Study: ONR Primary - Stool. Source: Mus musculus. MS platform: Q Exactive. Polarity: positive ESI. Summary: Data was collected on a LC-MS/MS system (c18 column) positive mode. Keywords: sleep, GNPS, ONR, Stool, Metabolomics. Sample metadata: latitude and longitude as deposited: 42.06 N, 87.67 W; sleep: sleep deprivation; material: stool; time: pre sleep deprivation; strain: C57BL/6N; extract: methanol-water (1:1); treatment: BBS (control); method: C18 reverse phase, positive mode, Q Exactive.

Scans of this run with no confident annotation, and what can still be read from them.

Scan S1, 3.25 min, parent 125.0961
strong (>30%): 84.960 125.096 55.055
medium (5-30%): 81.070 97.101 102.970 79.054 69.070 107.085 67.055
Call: Ion C8H13O+, likely [M+H]+ of C8H12O; structure open.

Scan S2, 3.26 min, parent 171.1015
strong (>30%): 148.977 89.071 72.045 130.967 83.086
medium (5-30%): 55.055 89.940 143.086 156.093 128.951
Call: Ion formula C9H15O3+; adduct and structure open. Some main peaks are unassigned, so the spectrum may be mixed.

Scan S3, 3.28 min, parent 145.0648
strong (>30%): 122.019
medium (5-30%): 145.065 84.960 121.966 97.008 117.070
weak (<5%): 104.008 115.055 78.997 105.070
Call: Ion formula C10H9O+; adduct and structure open. May be an in-source fragment. Some main peaks are unassigned, so the spectrum may be mixed.

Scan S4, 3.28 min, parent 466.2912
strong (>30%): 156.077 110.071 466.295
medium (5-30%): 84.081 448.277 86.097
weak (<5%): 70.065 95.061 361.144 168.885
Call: Tentative formulas, best first: C24H40N3O6+ (73% of fragment height). The first would be C24H39N3O6 as [M+H]+. If C24H40N3O6+: fragments: 156.077 C6H10N3O2+, 110.071 C5H8N3+, 95.061 C5H7N2+, 86.097 C5H12N+, 84.081 C5H10N+, 70.065 C4H8N+. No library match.

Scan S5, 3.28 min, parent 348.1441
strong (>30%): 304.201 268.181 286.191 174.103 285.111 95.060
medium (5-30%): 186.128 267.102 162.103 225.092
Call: Ion formula C18H22NO6+; adduct and structure open. This scan alone may not settle the call. Some main peaks are unassigned, so the spectrum may be mixed.

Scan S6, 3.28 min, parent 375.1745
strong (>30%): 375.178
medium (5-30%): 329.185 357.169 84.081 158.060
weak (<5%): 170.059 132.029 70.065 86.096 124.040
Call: Low-mass fragments fit 124.040 C6H6NO2+, 86.096 C5H12N+, 84.081 C5H10N+, 70.065 C4H8N+. No confident formula. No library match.

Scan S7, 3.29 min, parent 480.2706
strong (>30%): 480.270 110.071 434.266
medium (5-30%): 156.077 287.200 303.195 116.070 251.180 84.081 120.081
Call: Tentative composition C24H38N3O7+.
Fragment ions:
  m/z 84.081 C5H10N+
  m/z 110.071 C5H8N3+
  m/z 116.070 C5H10NO2+
  m/z 120.081 C8H10N+
  m/z 156.077 C6H10N3O2+
  m/z 251.180 C19H23+
  m/z 287.200 C19H27O2+ (C5H11N3O5 lost)
  m/z 303.195 C19H27O3+ (C5H11N3O4 lost)
  m/z 434.266 C23H36N3O5+ (CH2O2 lost)
  m/z 480.270 C24H38N3O7+ precursor

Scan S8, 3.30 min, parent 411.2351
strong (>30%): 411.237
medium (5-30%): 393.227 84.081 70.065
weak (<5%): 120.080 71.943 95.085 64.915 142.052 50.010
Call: Low-mass fragments fit 120.080 C8H10N+, 95.085 C7H11+, 84.081 C5H10N+, 70.065 C4H8N+. No confident formula. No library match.

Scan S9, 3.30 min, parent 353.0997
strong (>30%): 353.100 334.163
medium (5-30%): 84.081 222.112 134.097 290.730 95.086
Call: Low-mass fragments fit 134.097 C9H12N+, 95.086 C7H11+, 84.081 C5H10N+. No confident formula. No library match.

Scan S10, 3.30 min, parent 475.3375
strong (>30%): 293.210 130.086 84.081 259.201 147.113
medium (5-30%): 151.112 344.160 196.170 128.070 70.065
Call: Tentative formulas, best first: C24H47N2O7+ (77% of fragment height). The first would be C24H46N2O7 as [M+H]+. If C24H47N2O7+: main product ions: 259.201 C13H27N2O3+, 196.170 C12H22NO+, 151.112 C10H15O+, 147.113 C6H15N2O2+, 130.086 C6H12NO2+, 128.070 C6H10NO2+, 84.081 C5H10N+, 70.065 C4H8N+. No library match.

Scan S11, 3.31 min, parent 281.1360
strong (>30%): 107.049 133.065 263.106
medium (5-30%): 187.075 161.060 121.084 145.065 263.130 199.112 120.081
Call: Low-mass fragments fit 120.081 C8H10N+. No confident formula. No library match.

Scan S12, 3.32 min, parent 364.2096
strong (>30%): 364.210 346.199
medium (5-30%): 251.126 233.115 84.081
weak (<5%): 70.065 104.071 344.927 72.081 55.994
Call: Ion C18H31NNaO5+, likely [M+Na]+ of C18H31NO5; structure open.
Fragment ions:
  m/z 70.065 C4H8N+
  m/z 72.081 C4H10N+
  m/z 84.081 C5H10N+
  m/z 104.071 C4H10NO2+
  m/z 233.115 C12H18NaO3+ (C6H13NO2 lost)
  m/z 251.126 C12H20NaO4+ (C6H11NO lost)
  m/z 346.199 C18H29NNaO4+ (H2O lost)
  m/z 364.210 C18H31NNaO5+ precursor

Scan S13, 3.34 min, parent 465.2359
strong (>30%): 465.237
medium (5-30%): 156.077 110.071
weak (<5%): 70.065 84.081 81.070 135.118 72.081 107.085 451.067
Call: Tentative composition C25H34N2NaO5+. This ion alone may not settle the call.

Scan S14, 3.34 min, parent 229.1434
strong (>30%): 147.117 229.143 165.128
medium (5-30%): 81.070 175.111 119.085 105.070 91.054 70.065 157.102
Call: Precursor loses 3 H2O to 175.111, CH2O2 + H2O to 165.128. Low-mass fragments fit 165.128 C11H17O+, 81.070 C6H9+, 70.065 C4H8N+. No confident formula. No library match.

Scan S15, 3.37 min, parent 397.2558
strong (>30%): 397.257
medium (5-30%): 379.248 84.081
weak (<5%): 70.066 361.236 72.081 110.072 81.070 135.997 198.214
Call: Precursor loses 2 H2O to 361.236. Low-mass fragments fit 84.081 C5H10N+, 81.070 C6H9+, 72.081 C4H10N+, 70.066 C4H8N+. No confident formula. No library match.

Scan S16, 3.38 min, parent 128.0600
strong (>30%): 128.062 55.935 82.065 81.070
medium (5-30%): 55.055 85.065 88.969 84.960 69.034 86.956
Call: Low-mass fragments fit 82.065 C5H8N+, 69.034 C4H5O+, 55.055 C4H7+. No confident formula. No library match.

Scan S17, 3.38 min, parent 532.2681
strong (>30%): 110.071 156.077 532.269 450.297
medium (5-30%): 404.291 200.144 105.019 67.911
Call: Low-mass fragments fit 156.077 C6H10N3O2+, 110.071 C5H8N3+. Tentative formulas, best first: C24H42N3O8S+ (87% of fragment height). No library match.

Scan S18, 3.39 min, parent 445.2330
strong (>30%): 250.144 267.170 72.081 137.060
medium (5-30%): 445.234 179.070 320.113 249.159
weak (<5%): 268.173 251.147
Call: [M+H]+ of C24H32N2O6; best candidate, uncertain: JBIR-94, COc1cc(CCC(=O)NCCCCNC(=O)CCc2ccc(O)c(OC)c2)ccc1O. Likely class: Phenols.
Structure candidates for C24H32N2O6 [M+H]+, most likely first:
  0.70 JBIR-94, COc1cc(CCC(=O)NCCCCNC(=O)CCc2ccc(O)c(OC)c2)ccc1O
  0.30 none of these
Fragment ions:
  m/z 72.081 C4H10N+
  m/z 137.060 C8H9O2+
  m/z 179.070 C10H11O3+
  m/z 249.159 C14H21N2O2+ (C10H12O4 lost)
  m/z 250.144 C14H20NO3+ (C10H13NO3 lost)
  m/z 267.170 C14H23N2O3+ (C10H10O3 lost)
  m/z 320.113 C16H18NO6+ (C8H15N lost)
  m/z 445.234 C24H33N2O6+ precursor

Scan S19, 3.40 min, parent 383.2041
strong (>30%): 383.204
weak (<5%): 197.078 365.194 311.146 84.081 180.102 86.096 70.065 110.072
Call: Precursor loses H2O to 365.194. Low-mass fragments fit 110.072 C5H8N3+, 86.096 C5H12N+, 84.081 C5H10N+, 70.065 C4H8N+. Tentative formulas, best first: C16H27N6O5+ (100% of fragment height). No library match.

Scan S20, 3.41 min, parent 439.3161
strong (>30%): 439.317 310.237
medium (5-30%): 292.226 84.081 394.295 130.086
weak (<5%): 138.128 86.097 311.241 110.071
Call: Tentative composition C24H43N2O5+. This scan alone may not settle the call.
Fragment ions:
  m/z 84.081 C5H10N+
  m/z 86.097 C5H12N+
  m/z 130.086 C6H12NO2+
  m/z 138.128 C9H16N+
  m/z 292.226 C18H30NO2+ (C6H13NO3 lost)
  m/z 310.237 C18H32NO3+ (C6H11NO2 lost)
  m/z 394.295 C23H40NO4+ (CH3NO lost)
  m/z 439.317 C24H43N2O5+ precursor

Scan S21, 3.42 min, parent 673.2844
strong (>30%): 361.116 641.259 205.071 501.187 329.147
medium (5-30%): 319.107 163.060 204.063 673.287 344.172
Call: Ion C34H42N4NaO9+, likely [M+Na]+ of C34H42N4O9; structure open. This scan alone may not settle the call.
Fragment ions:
  m/z 204.063 C9H11NNaO3+
  m/z 205.071 C8H13O6+
  m/z 319.107 C19H15N2O3+
  m/z 344.172 C20H23N3NaO+
  m/z 361.116 C19H18N2NaO4+
  m/z 641.259 C33H38N4NaO8+ (CH4O lost)
  m/z 673.287 C34H42N4NaO9+ precursor

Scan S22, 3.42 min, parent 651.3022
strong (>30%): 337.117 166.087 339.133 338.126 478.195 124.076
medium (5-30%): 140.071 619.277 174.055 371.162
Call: Ion C34H43N4O9+, likely [M+H]+ of C34H42N4O9; structure open.
Fragment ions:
  m/z 124.076 C7H10NO+
  m/z 140.071 C7H10NO2+
  m/z 166.087 C9H12NO2+
  m/z 174.055 C10H8NO2+
  m/z 337.117 C19H17N2O4+
  m/z 338.126 C19H18N2O4+•
  m/z 339.133 C19H19N2O4+
  m/z 371.162 C23H21N3O2+•
  m/z 478.195 C23H30N2O9+•
  m/z 619.277 C33H39N4O8+ (CH4O lost)

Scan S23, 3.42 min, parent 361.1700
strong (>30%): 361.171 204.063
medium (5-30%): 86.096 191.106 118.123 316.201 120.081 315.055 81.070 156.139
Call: Low-mass fragments fit 156.139 C9H18NO+, 120.081 C8H10N+, 118.123 C6H16NO+, 86.096 C5H12N+, 81.070 C6H9+. No confident formula. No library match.

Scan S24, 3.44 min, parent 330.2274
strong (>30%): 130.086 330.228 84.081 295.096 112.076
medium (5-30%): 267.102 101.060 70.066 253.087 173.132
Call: Ion C17H32NO5+, likely [M+H]+ of C17H31NO5; structure open.
Fragment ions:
  m/z 70.066 C4H8N+
  m/z 84.081 C5H10N+
  m/z 101.060 C5H9O2+
  m/z 112.076 C6H10NO+
  m/z 130.086 C6H12NO2+
  m/z 173.132 C13H17+ (C4H15NO5 lost)
  m/z 330.228 C17H32NO5+ precursor

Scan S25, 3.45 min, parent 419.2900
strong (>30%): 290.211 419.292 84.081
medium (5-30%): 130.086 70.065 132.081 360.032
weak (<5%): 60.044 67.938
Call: Tentative formulas, best first: C24H39N2O4+ (87% of fragment height). The first would be C24H38N2O4 as [M+H]+. If C24H39N2O4+: fragment formulas: 290.211 C18H28NO2+, 132.081 C9H10N+, 130.086 C6H12NO2+, 84.081 C5H10N+, 70.065 C4H8N+, 60.044 C2H6NO+. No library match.

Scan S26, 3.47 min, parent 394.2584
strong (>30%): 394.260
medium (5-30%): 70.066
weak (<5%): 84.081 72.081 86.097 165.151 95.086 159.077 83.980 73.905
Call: Tentative composition C22H36NO5+.
Fragment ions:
  m/z 70.066 C4H8N+
  m/z 72.081 C4H10N+
  m/z 84.081 C5H10N+
  m/z 86.097 C5H12N+
  m/z 95.086 C7H11+
  m/z 394.260 C22H36NO5+ precursor

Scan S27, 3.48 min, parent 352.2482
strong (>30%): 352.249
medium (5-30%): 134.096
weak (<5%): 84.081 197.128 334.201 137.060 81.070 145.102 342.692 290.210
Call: Ion formula C20H34NO4+; adduct and structure open. This scan alone may not settle the call.
Fragment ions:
  m/z 81.070 C6H9+
  m/z 84.081 C5H10N+
  m/z 134.096 C9H12N+
  m/z 137.060 C8H9O2+
  m/z 145.102 C11H13+
  m/z 352.249 C20H34NO4+ precursor

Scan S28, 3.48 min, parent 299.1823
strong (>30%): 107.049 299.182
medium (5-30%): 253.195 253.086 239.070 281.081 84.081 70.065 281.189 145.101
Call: Low-mass fragments fit 145.101 C11H13+, 84.081 C5H10N+, 70.065 C4H8N+. No confident formula. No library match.

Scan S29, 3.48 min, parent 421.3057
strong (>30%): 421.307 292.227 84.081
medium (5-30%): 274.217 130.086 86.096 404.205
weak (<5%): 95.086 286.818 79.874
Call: Tentative composition C24H41N2O4+.
Fragment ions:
  m/z 84.081 C5H10N+
  m/z 86.096 C5H12N+
  m/z 95.086 C7H11+
  m/z 130.086 C6H12NO2+
  m/z 274.217 C18H28NO+ (C6H13NO3 lost)
  m/z 292.227 C18H30NO2+ (C6H11NO2 lost)
  m/z 421.307 C24H41N2O4+ precursor

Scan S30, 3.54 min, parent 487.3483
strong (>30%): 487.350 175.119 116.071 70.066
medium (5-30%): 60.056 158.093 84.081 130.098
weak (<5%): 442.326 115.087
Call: Precursor loses CH3NO to 442.326. Low-mass fragments fit 158.093 C6H12N3O2+, 116.071 C5H10NO2+, 115.087 C5H11N2O+, 84.081 C5H10N+, 70.066 C4H8N+. Tentative formulas, best first: C24H47N4O6+ (94% of fragment height). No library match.

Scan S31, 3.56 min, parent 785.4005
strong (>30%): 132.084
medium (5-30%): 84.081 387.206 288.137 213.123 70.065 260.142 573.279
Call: Ion C38H57N8O8S+, likely [M+H]+ of C38H56N8O8S; structure open.
Structure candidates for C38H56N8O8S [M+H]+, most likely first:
  0.10 CSCCC(C(=O)NC(CCC(N)=O)C(=O)NC(C(=O)NC(Cc1c[nH]c2ccccc12)C(=O)N1CCCC1C(=O)N1CCCC1C(=O)O)C(C)C)N(C)C (in silico)
  0.90 none of these
Fragment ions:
  m/z 70.065 C4H8N+
  m/z 84.081 C5H10N+
  m/z 132.084 C6H14NS+
  m/z 260.142 C11H22N3O2S+

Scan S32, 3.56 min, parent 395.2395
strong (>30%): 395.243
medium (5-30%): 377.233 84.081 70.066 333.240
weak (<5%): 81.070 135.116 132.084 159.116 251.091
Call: Low-mass fragments fit 159.116 C12H15+, 84.081 C5H10N+, 81.070 C6H9+, 70.066 C4H8N+. No confident formula. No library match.

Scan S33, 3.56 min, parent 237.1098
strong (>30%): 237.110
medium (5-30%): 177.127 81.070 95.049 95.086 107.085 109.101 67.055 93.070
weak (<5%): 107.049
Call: Tentative composition C11H18NaO4+.
Fragment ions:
  m/z 67.055 C5H7+ (C6H11NaO4 lost)
  m/z 81.070 C6H9+ (C5H9NaO4 lost)
  m/z 93.070 C7H9+ (C4H9NaO4 lost)
  m/z 95.049 C6H7O+ (C5H11NaO3 lost)
  m/z 95.086 C7H11+ (C4H7NaO4 lost)
  m/z 107.049 C7H7O+ (C4H11NaO3 lost)
  m/z 107.085 C8H11+ (C3H7NaO4 lost)
  m/z 109.101 C8H13+ (C3H5NaO4 lost)
  m/z 237.110 C11H18NaO4+ precursor

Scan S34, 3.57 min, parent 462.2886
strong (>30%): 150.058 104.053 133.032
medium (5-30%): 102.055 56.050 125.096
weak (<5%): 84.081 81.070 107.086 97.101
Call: Tentative composition C23H44NO6S+.
Fragment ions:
  m/z 56.050 C3H6N+
  m/z 81.070 C6H9+
  m/z 84.081 C5H10N+
  m/z 102.055 C4H8NO2+
  m/z 104.053 C4H10NS+
  m/z 107.086 C8H11+
  m/z 125.096 C8H13O+
  m/z 133.032 C5H9O2S+
  m/z 150.058 C5H12NO2S+
